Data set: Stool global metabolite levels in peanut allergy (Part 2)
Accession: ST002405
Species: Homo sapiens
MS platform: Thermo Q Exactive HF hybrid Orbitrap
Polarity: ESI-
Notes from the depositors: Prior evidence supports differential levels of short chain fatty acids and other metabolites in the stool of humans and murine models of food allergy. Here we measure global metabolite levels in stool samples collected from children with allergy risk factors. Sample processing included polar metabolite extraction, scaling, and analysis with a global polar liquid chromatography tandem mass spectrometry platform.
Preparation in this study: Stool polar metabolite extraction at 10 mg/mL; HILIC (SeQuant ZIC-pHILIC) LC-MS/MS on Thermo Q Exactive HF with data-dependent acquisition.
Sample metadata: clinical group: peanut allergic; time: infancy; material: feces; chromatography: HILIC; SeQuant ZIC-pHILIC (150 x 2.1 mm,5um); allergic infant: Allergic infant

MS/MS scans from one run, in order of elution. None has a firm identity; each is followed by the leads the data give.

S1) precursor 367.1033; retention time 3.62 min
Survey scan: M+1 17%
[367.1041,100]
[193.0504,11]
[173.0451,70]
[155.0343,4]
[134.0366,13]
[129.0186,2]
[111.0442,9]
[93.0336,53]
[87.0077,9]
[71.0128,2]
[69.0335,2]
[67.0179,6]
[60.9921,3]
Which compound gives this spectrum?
[M-H]- of C17H20O9; a weak lead is 3-O-Feruloylquinic acid, COc1cc(C=CC(=O)OC2CC(O)(C(=O)O)CC(O)C2O)ccc1O or something close to it. The call may need more than this one scan. Confidence 0.62.
Assigned peaks: 134.0366 = C8H6O2-•; 155.0343 = C7H7O4-; 173.0451 = C7H9O5-; 193.0504 = C10H9O4-; 367.1041 = C17H19O9- (precursor)
Ranked candidates for C17H20O9 [M-H]-: 3-O-Feruloylquinic acid, COc1cc(C=CC(=O)OC2CC(O)(C(=O)O)CC(O)C2O)ccc1O (0.27); 4-Feruloylquinic acid, COc1cc(C=CC(=O)OC2C(O)CC(O)(C(=O)O)CC2O)ccc1O (0.18); COc1ccc(C=CC(=O)OC2C(O)CC(O)(C(=O)O)CC2O)cc1O (0.09); COc1ccc(C=CC(=O)OC2CC(O)(C(=O)O)CC(O)C2O)cc1O (0.06); Methyl chlorogenate, COC(=O)C1(O)CC(O)C(O)C(OC(=O)C=Cc2ccc(O)c(O)c2)C1 (0.05); other (0.35)

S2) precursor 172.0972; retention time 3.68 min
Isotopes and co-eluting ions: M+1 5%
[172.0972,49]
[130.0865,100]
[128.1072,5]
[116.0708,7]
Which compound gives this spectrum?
Composition C8H14NO3-; not identified further. This scan alone may not settle the call. Confidence 0.98.
Assigned peaks: 130.0865 = C6H12NO2- loss of C2H2O; 172.0972 = C8H14NO3- (precursor)

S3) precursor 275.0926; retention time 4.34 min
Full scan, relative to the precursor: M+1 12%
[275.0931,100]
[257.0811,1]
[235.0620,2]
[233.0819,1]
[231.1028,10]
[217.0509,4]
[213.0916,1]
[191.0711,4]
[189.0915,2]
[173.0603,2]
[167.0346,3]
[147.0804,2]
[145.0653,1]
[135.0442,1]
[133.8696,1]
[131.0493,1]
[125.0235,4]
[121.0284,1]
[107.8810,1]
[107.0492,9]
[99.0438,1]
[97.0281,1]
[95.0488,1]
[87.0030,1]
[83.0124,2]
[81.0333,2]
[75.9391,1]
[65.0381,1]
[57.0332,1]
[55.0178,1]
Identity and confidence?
Likely formula C15H16O5 ([M-H]-, ion C15H15O5-). Confidence 0.86.
Assigned peaks: 145.0653 = C10H9O-; 167.0346 = C8H7O4-; 173.0603 = C11H9O2-; 189.0915 = C12H13O2- loss of C3H2O3; 191.0711 = C11H11O3- loss of C4H4O2; 213.0916 = C14H13O2- loss of CH2O3; 217.0509 = C12H9O4- loss of C3H6O; 231.1028 = C14H15O3- loss of CO2; 233.0819 = C13H13O4- loss of C2H2O; 235.0620 = C12H11O5- loss of C3H4; 257.0811 = C15H13O4- loss of H2O; 275.0931 = C15H15O5- (precursor)

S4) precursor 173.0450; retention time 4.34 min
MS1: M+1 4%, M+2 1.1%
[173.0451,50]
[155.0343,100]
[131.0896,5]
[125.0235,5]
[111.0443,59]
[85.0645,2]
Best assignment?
Tentative composition C7H9O5-. Confidence 0.56.
Assigned peaks: 155.0343 = C7H7O4- loss of H2O; 173.0451 = C7H9O5- (precursor)
Ranked candidates for C7H10O5 [M-H]-: 3,4,5-trihydroxycyclohex-2-ene-1-carboxylic acid, O=C(O)C1C=C(O)C(O)C(O)C1 (0.13); shikimic acid, O=C(O)C1=CC(O)C(O)C(O)C1 (0.13); O=C(O)C1CC(=O)C(O)C(O)C1 (0.05); other (0.69)

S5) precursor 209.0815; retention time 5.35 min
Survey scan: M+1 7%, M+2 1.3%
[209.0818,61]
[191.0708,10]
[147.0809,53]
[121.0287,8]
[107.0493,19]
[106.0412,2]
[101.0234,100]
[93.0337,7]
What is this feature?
Tentative composition C11H13O4-. Possibly formed in the source.

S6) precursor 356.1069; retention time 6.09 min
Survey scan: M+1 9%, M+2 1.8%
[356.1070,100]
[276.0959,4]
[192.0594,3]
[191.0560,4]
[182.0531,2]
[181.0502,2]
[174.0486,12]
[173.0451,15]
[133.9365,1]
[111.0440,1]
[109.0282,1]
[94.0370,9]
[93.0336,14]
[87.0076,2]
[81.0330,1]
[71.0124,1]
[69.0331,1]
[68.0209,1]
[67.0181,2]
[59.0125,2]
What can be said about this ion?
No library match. Tentative formulas, best first: C15H19FN3O4S- (score 0.47, explains 87%).

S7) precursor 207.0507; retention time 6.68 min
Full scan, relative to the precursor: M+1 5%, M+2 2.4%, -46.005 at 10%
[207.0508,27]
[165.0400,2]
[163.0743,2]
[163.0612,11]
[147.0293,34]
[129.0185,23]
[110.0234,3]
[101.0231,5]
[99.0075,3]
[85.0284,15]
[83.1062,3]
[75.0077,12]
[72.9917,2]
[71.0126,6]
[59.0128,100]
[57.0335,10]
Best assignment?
Composition C7H11O7-; not identified further. This ion alone may not settle the call.

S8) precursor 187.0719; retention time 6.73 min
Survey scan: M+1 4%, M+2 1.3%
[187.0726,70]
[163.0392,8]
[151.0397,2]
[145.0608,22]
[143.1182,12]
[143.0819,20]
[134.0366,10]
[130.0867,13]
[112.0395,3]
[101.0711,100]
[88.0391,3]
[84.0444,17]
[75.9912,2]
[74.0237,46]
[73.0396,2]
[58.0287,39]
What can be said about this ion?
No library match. Formula: undetermined. Losses from the precursor: C2H2O to 145.0608, CO2 to 143.0819, C3H2O3 to 101.0711, C5H7NO3 to 58.0287.

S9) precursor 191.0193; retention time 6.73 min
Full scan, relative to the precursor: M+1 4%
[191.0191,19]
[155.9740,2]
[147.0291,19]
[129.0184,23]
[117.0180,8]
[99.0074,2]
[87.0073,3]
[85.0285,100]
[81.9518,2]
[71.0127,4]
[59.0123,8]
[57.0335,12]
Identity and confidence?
Tentative composition C6H7O7-. The call may need more than this one scan.

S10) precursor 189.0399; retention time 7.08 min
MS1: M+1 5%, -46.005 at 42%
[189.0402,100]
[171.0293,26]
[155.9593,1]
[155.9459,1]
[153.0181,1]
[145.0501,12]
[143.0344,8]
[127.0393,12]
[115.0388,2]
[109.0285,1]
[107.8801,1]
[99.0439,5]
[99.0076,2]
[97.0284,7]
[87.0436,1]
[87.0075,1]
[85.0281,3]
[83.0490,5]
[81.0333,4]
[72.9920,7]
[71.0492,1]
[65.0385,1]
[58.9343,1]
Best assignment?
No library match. Formula: undetermined. Losses from the precursor: H2O to 171.0293, CO2 to 145.0501, CH2O2 to 143.0344.

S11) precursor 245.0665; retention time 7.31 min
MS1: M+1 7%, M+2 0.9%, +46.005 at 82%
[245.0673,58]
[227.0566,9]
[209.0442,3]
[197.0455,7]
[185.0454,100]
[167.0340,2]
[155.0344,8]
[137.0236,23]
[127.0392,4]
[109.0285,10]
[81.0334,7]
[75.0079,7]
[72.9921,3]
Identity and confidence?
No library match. Tentative formulas, best first: C10H13O7- (score 0.93, explains 38%). If right, neutral C10H14O7, [M-H]-. Under C10H13O7-: peaks explained: 227.0566 C10H11O6-, 197.0455 C9H9O5-, 185.0454 C8H9O5-, 155.0344 C7H7O4-, 137.0236 C7H5O3-, 127.0392 C6H7O3-, 75.0079 C2H3O3-. Losses from the precursor: C2H4O2 to 185.0454.

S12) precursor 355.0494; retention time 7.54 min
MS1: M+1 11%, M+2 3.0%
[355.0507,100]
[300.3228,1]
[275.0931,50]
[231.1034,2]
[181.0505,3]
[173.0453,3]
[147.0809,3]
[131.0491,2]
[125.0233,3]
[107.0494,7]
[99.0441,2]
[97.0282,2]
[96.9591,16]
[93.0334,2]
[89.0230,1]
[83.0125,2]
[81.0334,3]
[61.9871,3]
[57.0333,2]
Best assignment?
Tentative composition C15H15O8S-. Confidence 0.52.
Assigned peaks: 107.0494 = C7H7O-; 147.0809 = C10H11O-; 173.0453 = C7H9O5-; 181.0505 = C9H9O4-; 231.1034 = C14H15O3-; 275.0931 = C15H15O5- loss of SO3; 355.0507 = C15H15O8S- (precursor)

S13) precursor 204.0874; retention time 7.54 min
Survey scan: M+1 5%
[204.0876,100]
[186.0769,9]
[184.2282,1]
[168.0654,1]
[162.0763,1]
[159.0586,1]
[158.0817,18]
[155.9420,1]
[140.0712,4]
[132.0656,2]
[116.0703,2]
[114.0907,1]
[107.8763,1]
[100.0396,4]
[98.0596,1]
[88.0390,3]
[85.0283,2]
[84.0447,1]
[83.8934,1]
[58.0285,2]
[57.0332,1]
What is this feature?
Composition C8H14NO5-; not identified further. This scan alone may not settle the call. Confidence 0.98.
Assigned peaks: 100.0396 = C4H6NO2-; 140.0712 = C7H10NO2- loss of CH2O2 + H2O; 158.0817 = C7H12NO3- loss of CH2O2; 186.0769 = C8H12NO4- loss of H2O; 204.0876 = C8H14NO5- (precursor)

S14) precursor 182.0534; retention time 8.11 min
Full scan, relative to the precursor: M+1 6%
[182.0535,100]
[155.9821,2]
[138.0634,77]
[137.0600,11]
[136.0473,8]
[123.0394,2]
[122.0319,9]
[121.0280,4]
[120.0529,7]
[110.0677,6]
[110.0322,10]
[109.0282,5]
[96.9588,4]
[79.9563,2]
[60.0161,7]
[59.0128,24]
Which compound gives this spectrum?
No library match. Formula: undetermined. Losses from the precursor: CO2 to 138.0634, C2H4O2 to 122.0319.

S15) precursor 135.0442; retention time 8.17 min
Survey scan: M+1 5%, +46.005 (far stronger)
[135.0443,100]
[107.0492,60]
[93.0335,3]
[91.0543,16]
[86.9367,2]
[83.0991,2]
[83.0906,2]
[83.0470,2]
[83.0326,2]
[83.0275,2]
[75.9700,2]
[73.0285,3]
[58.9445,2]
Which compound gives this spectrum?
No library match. Formula: undetermined. Losses from the precursor: CO to 107.0492, CO2 to 91.0543.
